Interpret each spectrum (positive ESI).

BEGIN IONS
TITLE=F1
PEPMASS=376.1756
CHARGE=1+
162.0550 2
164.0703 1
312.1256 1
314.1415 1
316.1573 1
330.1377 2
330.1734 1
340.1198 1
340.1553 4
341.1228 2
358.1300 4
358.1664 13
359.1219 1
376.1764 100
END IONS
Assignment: Tentative composition C20H26NO6+. Retention 221 s.

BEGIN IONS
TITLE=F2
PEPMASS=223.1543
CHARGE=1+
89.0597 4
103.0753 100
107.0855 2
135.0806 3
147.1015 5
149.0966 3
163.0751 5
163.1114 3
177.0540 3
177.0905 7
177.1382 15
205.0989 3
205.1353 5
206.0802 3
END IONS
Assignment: Tentatively Tetraglyme, COCCOCCOCCOCCOC or a related isomer (C10H22O5, [M+H]+). (p = 0.52). Retention 226 s.
Ranked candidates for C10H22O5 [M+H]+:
28% Tetraglyme, COCCOCCOCCOCCOC
72% something else
Assigned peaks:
103.0753: C5H11O2+ (loss of C5H12O3)
147.1015: C7H15O3+ (loss of C3H8O2)

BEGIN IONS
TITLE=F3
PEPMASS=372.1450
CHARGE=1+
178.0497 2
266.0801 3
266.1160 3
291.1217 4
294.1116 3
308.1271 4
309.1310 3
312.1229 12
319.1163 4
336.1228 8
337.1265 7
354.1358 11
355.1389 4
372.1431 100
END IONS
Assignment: Ion C20H22NO6+, likely [M+H]+ of C20H21NO6; structure open. (p = 0.82). Retention 227 s.
Ranked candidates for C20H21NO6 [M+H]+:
10% Divergolide M, CCC(C=CC(=O)O)CCC(=O)c1c(O)c(C)cc2c1C(=O)C=C(N)C2=O
90% something else
Assigned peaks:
178.0497: C9H8NO3+ (loss of C11H14O3)
291.1217: C16H19O5+ (loss of C4H3NO)
294.1116: C18H16NO3+ (loss of C2H6O3)
308.1271: C19H18NO3+ (loss of CH2O2 + H2O)
312.1229: C18H18NO4+ (loss of C2H4O2)
336.1228: C20H18NO4+ (loss of 2 H2O)
372.1431: C20H22NO6+ (precursor)

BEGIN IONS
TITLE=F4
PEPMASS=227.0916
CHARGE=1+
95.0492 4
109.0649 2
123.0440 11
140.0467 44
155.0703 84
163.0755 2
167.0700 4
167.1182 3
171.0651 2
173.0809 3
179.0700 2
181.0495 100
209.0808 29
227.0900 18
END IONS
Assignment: Tentatively COc1cc(C(=O)CCO)cc(OC)c1O or a related isomer (C11H14O5, [M+H]+). Likely class: Organooxygen compounds. (p = 0.50). Retention 227 s.
Ranked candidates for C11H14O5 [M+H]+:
40% COc1cc(C(=O)CCO)cc(OC)c1O
60% something else
Assigned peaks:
123.0440: C7H7O2+ (loss of C4H8O3)
140.0467: C7H8O3+•
155.0703: C8H11O3+ (loss of C3H4O2)
181.0495: C9H9O4+ (loss of C2H6O)
209.0808: C11H13O4+ (loss of H2O)
227.0900: C11H15O5+ (precursor)

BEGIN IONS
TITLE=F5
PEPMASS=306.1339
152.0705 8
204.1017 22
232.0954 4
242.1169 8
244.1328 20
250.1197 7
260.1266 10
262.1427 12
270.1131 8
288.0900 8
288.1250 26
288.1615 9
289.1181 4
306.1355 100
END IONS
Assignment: Precursor loses 2 H2O to 270.1131, CO2 to 262.1427, CH2O2 + H2O to 242.1169. Fragments with one fitting formula: 152.0705 C8H10NO2+. Retention 230 s.

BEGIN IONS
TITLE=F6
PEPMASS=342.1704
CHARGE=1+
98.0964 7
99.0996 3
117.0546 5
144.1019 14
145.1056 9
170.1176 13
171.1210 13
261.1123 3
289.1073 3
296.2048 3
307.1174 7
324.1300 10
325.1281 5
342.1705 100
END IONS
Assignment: Fragments with one fitting formula: 170.1176 C9H16NO2+, 144.1019 C7H14NO2+, 117.0546 C5H9O3+, 98.0964 C6H12N+. Retention 231 s.

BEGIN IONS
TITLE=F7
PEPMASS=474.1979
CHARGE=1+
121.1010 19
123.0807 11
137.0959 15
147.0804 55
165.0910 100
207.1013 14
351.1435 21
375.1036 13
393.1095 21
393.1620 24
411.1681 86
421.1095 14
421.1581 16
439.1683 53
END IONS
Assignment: Tentative composition C21H32NO11+. (p = 0.79). Retention 234 s.
Assigned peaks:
121.1010: C9H13+
123.0807: C8H11O+
137.0959: C9H13O+
147.0804: C10H11O+
165.0910: C10H13O2+
207.1013: C12H15O3+
351.1435: C18H23O7+ (loss of C3H9NO4)
393.1620: C16H27NO10+•
421.1581: C17H27NO11+•

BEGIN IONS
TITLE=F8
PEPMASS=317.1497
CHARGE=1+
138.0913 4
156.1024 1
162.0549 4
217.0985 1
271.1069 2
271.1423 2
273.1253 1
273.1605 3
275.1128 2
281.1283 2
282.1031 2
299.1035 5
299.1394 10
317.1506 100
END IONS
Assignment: The ion is C17H21N2O4+. This scan alone may not settle the call. (p = 0.98). Retention 234 s.
Assigned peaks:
138.0913: C8H12NO+ (loss of C9H9NO3)
156.1024: C8H14NO2+ (loss of C9H7NO2)
162.0549: C9H8NO2+ (loss of C8H13NO2)
271.1069: C15H15N2O3+ (loss of C2H6O)
273.1605: C16H21N2O2+ (loss of CO2)
281.1283: C17H17N2O2+ (loss of 2 H2O)
299.1394: C17H19N2O3+ (loss of H2O)
317.1506: C17H21N2O4+ (precursor)

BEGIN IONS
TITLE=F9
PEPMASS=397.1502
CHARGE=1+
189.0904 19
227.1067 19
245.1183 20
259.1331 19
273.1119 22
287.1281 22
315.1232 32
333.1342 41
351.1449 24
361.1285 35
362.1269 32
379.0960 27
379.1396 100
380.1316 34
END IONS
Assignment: Precursor loses H2O to 379.1396, 2 H2O to 361.1285, CH2O2 to 351.1449, CH2O2 + H2O to 333.1342. Formula candidates: C19H25O9+ (score 0.89, explains 75%). If right, neutral C19H24O9, [M+H]+. Under C19H25O9+: peaks explained: 379.1396 C19H23O8+, 361.1285 C19H21O7+, 351.1449 C18H23O7+, 333.1342 C18H21O6+, 315.1232 C18H19O5+, 287.1281 C17H19O4+, 273.1119 C16H17O4+, 259.1331 C16H19O3+, 227.1067 C15H15O2+, 189.0904 C12H13O2+. Retention 237 s.

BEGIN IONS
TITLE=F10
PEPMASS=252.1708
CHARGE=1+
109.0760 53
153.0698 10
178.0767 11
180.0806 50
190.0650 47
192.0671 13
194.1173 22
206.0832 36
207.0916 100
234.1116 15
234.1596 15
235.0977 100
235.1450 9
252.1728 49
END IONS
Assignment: Precursor loses H2O to 234.1596. Fragments with one fitting formula: 109.0760 C6H9N2+. Retention 241 s.

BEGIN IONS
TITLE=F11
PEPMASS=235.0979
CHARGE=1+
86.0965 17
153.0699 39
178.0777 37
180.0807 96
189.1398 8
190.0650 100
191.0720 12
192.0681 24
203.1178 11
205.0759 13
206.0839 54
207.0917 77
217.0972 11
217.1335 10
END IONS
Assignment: The ion is C14H11N4+. Retention 241 s.

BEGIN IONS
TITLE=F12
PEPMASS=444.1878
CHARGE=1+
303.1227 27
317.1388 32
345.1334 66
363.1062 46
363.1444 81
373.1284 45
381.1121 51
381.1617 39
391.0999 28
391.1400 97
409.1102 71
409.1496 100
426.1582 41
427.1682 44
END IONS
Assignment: Tentative composition C20H30NO10+. This scan alone may not settle the call. (p = 0.85). Retention 241 s.
Assigned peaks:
303.1227: C17H19O5+ (loss of C3H11NO5)
317.1388: C18H21O5+ (loss of C2H9NO5)
345.1334: C19H21O6+ (loss of CH9NO4)
363.1062: C18H19O8+ (loss of C2H11NO2)
363.1444: C19H23O7+ (loss of CH7NO3)
373.1284: C20H21O7+ (loss of H9NO3)
391.1400: C20H23O8+ (loss of 2 H2O + NH3)
409.1496: C20H25O9+ (loss of H2O + NH3)

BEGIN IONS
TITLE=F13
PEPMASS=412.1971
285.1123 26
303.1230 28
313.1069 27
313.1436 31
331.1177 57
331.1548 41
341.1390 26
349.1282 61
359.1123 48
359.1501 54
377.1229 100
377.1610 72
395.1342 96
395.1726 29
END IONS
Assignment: The ion is C20H30NO8+. (p = 0.99). Retention 249 s.
Assigned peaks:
285.1123: C17H17O4+ (loss of C3H13NO4)
303.1230: C17H19O5+ (loss of C3H11NO3)
313.1069: C18H17O5+ (loss of C2H13NO3)
313.1436: C19H21O4+ (loss of CH9NO4)
331.1177: C18H19O6+ (loss of C2H11NO2)
331.1548: C19H23O5+ (loss of CH7NO3)
341.1390: C20H21O5+ (loss of H9NO3)
349.1282: C18H21O7+ (loss of C2H9NO)
359.1501: C20H23O6+ (loss of 2 H2O + NH3)

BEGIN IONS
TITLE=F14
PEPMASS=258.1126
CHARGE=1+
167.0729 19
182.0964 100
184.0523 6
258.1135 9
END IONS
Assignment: Ion C15H16NO3+, likely [M+H]+ of C15H15NO3; structure open. (p = 0.85). Retention 251 s.
Ranked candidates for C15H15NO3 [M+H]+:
13% 2-(1-phenyl-1-pyridin-2-ylethoxy)acetic acid, CC(OCC(=O)O)(c1ccccc1)c1ccccn1
87% something else
Assigned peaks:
167.0729: C12H9N+•
182.0964: C13H12N+ (loss of C2H4O3)
258.1135: C15H16NO3+ (precursor)

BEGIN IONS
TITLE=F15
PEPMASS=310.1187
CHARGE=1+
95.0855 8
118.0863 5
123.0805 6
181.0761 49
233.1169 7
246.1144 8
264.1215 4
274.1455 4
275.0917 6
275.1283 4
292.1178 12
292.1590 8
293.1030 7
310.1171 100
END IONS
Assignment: Precursor loses C5H7NO3 to 181.0761. Fragments with one fitting formula: 123.0805 C8H11O+, 118.0863 C5H12NO2+, 95.0855 C7H11+. Formula candidates: C17H16N3O3+ (score 0.11, explains 35%). Retention 252 s.

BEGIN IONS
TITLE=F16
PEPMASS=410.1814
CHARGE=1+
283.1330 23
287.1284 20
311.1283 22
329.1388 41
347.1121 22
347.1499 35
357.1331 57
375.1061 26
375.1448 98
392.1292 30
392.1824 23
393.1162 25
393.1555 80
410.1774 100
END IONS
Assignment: Precursor loses NH3 to 393.1555, H2O + NH3 to 375.1448. Formula candidates: C20H28NO8+ (score 0.83, explains 77%). If right, neutral C20H24O8, [M+NH4]+. Under C20H28NO8+: assigned ions: 393.1555 C20H25O8+, 375.1448 C20H23O7+, 357.1331 C20H21O6+, 347.1499 C19H23O6+, 347.1121 C18H19O7+, 329.1388 C19H21O5+, 311.1283 C19H19O4+, 287.1284 C17H19O4+, 283.1330 C18H19O3+. Retention 255 s.

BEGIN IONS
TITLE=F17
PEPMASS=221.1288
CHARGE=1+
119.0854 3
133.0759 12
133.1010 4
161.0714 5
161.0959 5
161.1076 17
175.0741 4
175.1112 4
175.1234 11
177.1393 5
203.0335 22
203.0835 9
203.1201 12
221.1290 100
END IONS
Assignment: Tentative composition C12H17N2O2+. The call may need more than this one scan. (p = 0.83). Retention 260 s.
Assigned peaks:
119.0854: C9H11+ (loss of C3H6N2O2)
133.0759: C8H9N2+ (loss of C4H8O2)
133.1010: C10H13+ (loss of C2H4N2O2)
161.0714: C9H9N2O+ (loss of C3H8O)
161.0959: C11H13O+ (loss of CH4N2O)
161.1076: C10H13N2+ (loss of C2H4O2)
175.1234: C11H15N2+ (loss of CH2O2)
177.1393: C11H17N2+ (loss of CO2)
221.1290: C12H17N2O2+ (precursor)

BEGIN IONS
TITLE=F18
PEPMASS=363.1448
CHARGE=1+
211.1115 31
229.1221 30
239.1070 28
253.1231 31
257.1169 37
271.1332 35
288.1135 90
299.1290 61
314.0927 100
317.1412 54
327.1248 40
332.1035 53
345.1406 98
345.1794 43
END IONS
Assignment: Precursor loses CH5N to 332.1035, CH2O2 + H2O to 299.1290, C2H5NO2 to 288.1135. Retention 260 s.

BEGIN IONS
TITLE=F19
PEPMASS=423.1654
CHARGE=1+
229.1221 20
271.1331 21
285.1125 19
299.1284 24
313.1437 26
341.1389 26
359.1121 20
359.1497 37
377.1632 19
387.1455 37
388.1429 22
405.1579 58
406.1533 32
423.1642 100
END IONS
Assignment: Ion C21H27O9+, likely [M+H]+ of C21H26O9; structure open. (p = 0.92). Retention 261 s.
Assigned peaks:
229.1221: C15H17O2+ (loss of C6H10O7)
271.1331: C17H19O3+ (loss of C4H8O6)
285.1125: C17H17O4+ (loss of C4H10O5)
299.1284: C18H19O4+ (loss of C3H8O5)
313.1437: C19H21O4+ (loss of C2H6O5)
341.1389: C20H21O5+ (loss of CH6O4)
359.1121: C19H19O7+ (loss of C2H8O2)
359.1497: C20H23O6+ (loss of CH2O2 + H2O)
423.1642: C21H27O9+ (precursor)

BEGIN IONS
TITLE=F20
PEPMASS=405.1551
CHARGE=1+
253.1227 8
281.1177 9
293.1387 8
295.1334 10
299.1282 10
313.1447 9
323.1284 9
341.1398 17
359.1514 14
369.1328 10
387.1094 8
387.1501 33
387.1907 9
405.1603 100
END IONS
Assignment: Precursor loses 2 H2O to 369.1328, CH2O2 + H2O to 341.1398. Retention 264 s.

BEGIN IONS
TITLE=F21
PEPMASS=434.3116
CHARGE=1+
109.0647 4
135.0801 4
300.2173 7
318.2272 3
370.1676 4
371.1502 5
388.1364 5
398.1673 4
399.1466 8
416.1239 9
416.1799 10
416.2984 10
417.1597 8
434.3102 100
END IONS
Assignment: Tentative composition C22H44NO7+. Retention 273 s.

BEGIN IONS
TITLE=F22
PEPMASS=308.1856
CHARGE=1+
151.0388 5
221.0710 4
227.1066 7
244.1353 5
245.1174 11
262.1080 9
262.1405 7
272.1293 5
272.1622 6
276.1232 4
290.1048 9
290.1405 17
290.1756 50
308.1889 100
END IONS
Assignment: Precursor loses H2O to 290.1756. Retention 276 s.

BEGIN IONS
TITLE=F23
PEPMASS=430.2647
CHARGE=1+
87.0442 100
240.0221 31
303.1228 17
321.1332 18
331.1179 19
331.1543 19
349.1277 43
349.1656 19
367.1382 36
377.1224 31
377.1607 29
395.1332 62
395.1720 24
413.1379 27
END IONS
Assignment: Ion C18H40NO10+, likely [M+NH4]+ of C18H36O10; structure open. Some main peaks are unassigned, so the spectrum may be mixed. Retention 277 s.

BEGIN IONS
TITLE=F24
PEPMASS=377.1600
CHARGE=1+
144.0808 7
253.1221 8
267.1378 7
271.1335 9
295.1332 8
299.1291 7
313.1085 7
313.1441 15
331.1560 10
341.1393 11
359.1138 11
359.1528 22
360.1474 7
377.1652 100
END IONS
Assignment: Precursor loses 2 H2O to 341.1393, CH2O2 + H2O to 313.1441. Fragments with one fitting formula: 144.0808 C10H10N+. Retention 279 s.

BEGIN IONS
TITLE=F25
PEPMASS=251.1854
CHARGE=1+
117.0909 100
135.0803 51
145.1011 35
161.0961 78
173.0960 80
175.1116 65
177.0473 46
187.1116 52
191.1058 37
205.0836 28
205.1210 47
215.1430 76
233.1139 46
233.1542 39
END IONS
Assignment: The ion is C12H27O5+. This scan alone may not settle the call. Retention 282 s.

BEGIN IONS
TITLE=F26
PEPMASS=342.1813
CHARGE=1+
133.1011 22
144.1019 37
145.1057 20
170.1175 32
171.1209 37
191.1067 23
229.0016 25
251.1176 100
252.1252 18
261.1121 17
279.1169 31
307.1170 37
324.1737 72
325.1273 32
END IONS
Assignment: Precursor loses C3H9NO2 to 251.1176. Fragments with one fitting formula: 170.1175 C9H16NO2+, 144.1019 C7H14NO2+, 133.1011 C10H13+. Retention 284 s.

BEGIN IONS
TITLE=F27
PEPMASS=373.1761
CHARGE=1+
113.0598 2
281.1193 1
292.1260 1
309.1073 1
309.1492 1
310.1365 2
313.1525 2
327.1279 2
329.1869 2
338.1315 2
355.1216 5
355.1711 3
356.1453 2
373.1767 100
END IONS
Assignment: Tentative composition C20H25N2O5+. Retention 289 s.

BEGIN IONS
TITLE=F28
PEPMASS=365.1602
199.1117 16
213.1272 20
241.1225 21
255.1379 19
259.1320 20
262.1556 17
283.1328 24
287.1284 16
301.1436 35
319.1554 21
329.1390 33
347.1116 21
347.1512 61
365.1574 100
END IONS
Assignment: Ion C19H25O7+, likely [M+H]+ of C19H24O7; structure open. (p = 0.88). Retention 290 s.
Assigned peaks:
199.1117: C14H15O+ (loss of C5H10O6)
213.1272: C15H17O+ (loss of C4H8O6)
241.1225: C16H17O2+ (loss of C3H8O5)
255.1379: C17H19O2+ (loss of C2H6O5)
259.1320: C16H19O3+ (loss of C3H6O4)
262.1556: C16H22O3+•
283.1328: C18H19O3+ (loss of CH6O4)
287.1284: C17H19O4+ (loss of C2H6O3)
301.1436: C18H21O4+ (loss of CH2O2 + H2O)
329.1390: C19H21O5+ (loss of 2 H2O)
365.1574: C19H25O7+ (precursor)

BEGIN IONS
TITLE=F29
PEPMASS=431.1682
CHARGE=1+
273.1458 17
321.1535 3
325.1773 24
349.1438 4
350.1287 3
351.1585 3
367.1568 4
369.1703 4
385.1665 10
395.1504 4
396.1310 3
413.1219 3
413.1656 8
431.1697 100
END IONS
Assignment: Precursor loses H2O + NH3 to 396.1310. Retention 291 s.

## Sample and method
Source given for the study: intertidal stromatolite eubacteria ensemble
Mass spectrometer: Q Exactive
Site: S1
Setting: stromatolite barrage pool
Material: pool water (dissolved organic matter)
Method: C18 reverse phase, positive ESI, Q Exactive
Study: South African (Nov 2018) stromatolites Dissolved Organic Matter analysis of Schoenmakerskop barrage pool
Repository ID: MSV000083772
